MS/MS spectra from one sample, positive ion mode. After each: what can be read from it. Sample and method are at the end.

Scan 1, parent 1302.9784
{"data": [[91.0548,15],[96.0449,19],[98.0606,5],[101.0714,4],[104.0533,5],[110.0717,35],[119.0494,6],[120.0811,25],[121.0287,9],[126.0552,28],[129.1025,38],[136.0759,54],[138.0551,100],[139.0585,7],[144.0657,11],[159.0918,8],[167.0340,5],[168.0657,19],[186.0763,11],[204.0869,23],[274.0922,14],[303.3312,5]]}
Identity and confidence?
Fragments with one fitting formula: 168.0657 C8H10NO3+, 159.0918 C10H11N2+, 144.0657 C6H10NO3+, 138.0551 C7H8NO2+, 136.0759 C8H10NO+, 129.1025 C6H13N2O+, 126.0552 C6H8NO2+, 120.0811 C8H10N+, 110.0717 C5H8N3+, 98.0606 C5H8NO+, 96.0449 C5H6NO+, 91.0548 C7H7+. RT 25.2 min.

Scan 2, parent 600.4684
{"data": [[87.0446,5,"C4H7O2+"],[89.0603,100,"C4H9O2+"],[90.0636,2],[107.0707,2],[133.0861,59,"C6H13O3+"],[177.1123,12,"C8H17O4+"]]}
Best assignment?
[M+NH4]+ of C30H62O10; probably Polidocanol, CCCCCCCCCCCCOCCOCCOCCOCCOCCOCCOCCOCCOCCO or a near isomer. Likely class: Organooxygen compounds. RT 33.2 min.
Possible structures for C30H62O10 [M+NH4]+ (probability): 86% Polidocanol, CCCCCCCCCCCCOCCOCCOCCOCCOCCOCCOCCOCCOCCO | 14% not listed

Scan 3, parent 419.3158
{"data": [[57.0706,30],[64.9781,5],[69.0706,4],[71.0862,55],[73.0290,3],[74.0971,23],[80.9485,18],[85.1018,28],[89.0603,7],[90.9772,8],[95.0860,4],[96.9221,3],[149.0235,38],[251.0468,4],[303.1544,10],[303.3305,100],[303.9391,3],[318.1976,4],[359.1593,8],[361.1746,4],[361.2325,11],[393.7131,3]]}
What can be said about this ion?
Ion C26H43O4+, likely [M+H]+ of C26H42O4; structure open. RT 30.6 min.

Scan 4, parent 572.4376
{"data": [[57.0706,8,"C4H9+"],[71.0862,21,"C5H11+"],[73.0655,5,"C4H9O+"],[74.0971,8],[83.0861,2],[85.1018,17,"C6H13+"],[87.0446,4,"C4H7O2+"],[89.0603,100,"C4H9O2+"],[90.0637,3],[99.1174,2],[107.0707,2],[117.0914,5,"C6H13O2+"],[133.0862,42,"C6H13O3+"],[134.0895,5],[141.1639,2],[177.1124,7,"C8H17O4+"],[303.3311,4]]}
What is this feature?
Tentatively CCCCCCCCCCOCCOCCOCCOCCOCCOCCOCCOCCOCCO or a related isomer (C28H58O10, [M+NH4]+). Likely class: Organooxygen compounds. RT 31.4 min.
Possible structures for C28H58O10 [M+NH4]+ (probability): 53% CCCCCCCCCCOCCOCCOCCOCCOCCOCCOCCOCCOCCO | 4% CC(C)CCCCCCCOCCOCCOCCOCCOCCOCCOCCOCCOCCO | 43% not listed

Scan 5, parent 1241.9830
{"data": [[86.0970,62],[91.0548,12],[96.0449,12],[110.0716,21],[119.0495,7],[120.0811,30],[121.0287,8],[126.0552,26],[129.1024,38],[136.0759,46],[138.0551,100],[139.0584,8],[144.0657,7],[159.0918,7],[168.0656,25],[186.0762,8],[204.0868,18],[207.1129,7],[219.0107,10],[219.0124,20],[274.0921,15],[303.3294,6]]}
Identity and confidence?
Fragments with one fitting formula: 168.0656 C8H10NO3+, 159.0918 C10H11N2+, 144.0657 C6H10NO3+, 138.0551 C7H8NO2+, 136.0759 C8H10NO+, 129.1024 C6H13N2O+, 126.0552 C6H8NO2+, 120.0811 C8H10N+, 110.0716 C5H8N3+, 96.0449 C5H6NO+, 91.0548 C7H7+, 86.0970 C5H12N+. RT 26.2 min.

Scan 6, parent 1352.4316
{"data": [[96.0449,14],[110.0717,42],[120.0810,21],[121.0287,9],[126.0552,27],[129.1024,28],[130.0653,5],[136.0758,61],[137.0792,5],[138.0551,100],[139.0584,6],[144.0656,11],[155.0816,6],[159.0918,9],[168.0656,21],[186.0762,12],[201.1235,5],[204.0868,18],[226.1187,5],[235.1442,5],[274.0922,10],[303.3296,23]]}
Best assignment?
Fragments with one fitting formula: 168.0656 C8H10NO3+, 159.0918 C10H11N2+, 155.0816 C7H11N2O2+, 144.0656 C6H10NO3+, 138.0551 C7H8NO2+, 136.0758 C8H10NO+, 129.1024 C6H13N2O+, 126.0552 C6H8NO2+, 120.0810 C8H10N+, 110.0717 C5H8N3+, 96.0449 C5H6NO+. RT 25.9 min.

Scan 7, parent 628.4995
{"data": [[64.9781,4],[73.0290,2],[74.0970,4],[80.9484,3],[87.0446,3],[89.0602,100,"C4H9O2+"],[90.0636,3],[107.0706,3],[133.0860,54,"C6H13O3+"],[134.0893,2],[177.1122,13,"C8H17O4+"],[197.1901,5,"C13H25O+"],[219.0265,5],[219.0280,8],[219.0300,5],[303.3310,3],[415.2538,2]]}
Identity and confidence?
Tentatively CCCCCCCCCCCCCCOCCOCCOCCOCCOCCOCCOCCOCCOCCO or a related isomer (C32H66O10, [M+NH4]+). Likely class: Organooxygen compounds. RT 29.9 min.
Possible structures for C32H66O10 [M+NH4]+ (probability): 64% CCCCCCCCCCCCCCOCCOCCOCCOCCOCCOCCOCCOCCOCCO | 36% not listed

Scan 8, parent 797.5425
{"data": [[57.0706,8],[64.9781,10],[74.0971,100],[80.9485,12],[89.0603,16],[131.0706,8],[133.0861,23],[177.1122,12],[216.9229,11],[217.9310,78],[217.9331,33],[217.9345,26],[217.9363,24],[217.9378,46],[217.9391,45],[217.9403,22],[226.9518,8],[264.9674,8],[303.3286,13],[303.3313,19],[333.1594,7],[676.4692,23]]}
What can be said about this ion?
Fragments with one fitting formula: 133.0861 C6H13O3+, 131.0706 C6H11O3+, 89.0603 C4H9O2+. RT 32.3 min.

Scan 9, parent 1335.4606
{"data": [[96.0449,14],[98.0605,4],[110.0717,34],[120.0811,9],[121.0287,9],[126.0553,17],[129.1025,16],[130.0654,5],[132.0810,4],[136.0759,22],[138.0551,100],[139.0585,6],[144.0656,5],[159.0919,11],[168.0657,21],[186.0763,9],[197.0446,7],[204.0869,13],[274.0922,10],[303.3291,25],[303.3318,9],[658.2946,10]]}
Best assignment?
Fragments with one fitting formula: 168.0657 C8H10NO3+, 159.0919 C10H11N2+, 144.0656 C6H10NO3+, 138.0551 C7H8NO2+, 136.0759 C8H10NO+, 130.0654 C9H8N+, 129.1025 C6H13N2O+, 126.0553 C6H8NO2+, 120.0811 C8H10N+, 110.0717 C5H8N3+, 96.0449 C5H6NO+. RT 29.4 min.

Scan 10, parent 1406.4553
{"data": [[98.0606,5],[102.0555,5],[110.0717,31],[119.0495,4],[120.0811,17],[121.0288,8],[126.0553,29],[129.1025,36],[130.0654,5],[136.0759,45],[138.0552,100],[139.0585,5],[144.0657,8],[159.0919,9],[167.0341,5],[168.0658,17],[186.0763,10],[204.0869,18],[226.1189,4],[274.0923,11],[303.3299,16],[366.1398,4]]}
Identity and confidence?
Fragments with one fitting formula: 168.0658 C8H10NO3+, 159.0919 C10H11N2+, 144.0657 C6H10NO3+, 138.0552 C7H8NO2+, 136.0759 C8H10NO+, 130.0654 C9H8N+, 129.1025 C6H13N2O+, 126.0553 C6H8NO2+, 120.0811 C8H10N+, 110.0717 C5H8N3+. RT 25.7 min.

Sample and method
Organism: Vipera
Mass spectrometer: Q Exactive HF
Preparation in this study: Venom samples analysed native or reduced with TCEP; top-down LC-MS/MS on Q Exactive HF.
Treatment: native (not reduced)
Material: venom
Project: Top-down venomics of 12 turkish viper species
Tags: Venom, Top-down proteomics, Top-down venomics
Repository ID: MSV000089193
